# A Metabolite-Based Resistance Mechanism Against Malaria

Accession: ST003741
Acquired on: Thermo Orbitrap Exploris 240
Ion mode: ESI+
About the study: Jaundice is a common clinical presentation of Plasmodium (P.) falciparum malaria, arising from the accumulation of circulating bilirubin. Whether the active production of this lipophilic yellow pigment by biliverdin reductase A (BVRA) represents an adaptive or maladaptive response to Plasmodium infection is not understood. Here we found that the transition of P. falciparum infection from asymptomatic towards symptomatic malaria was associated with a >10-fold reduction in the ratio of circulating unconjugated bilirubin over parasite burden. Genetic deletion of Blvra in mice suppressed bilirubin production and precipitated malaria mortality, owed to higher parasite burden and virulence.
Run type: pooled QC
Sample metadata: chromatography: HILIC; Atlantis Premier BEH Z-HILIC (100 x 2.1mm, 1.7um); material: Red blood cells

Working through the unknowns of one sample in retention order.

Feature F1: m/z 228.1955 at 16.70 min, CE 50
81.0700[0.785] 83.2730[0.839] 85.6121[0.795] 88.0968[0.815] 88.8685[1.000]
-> The ion is C13H26NO2+. Much of the strong signal is not assigned to this ion.

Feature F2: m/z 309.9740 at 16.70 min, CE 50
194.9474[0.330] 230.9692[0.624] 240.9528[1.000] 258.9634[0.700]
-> Likely inorganic or metal-containing ion. (p = 0.80)

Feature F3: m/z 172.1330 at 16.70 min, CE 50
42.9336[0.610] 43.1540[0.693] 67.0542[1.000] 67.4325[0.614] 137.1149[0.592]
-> The ion is C9H18NO2+. Much of the strong signal is not assigned to this ion.
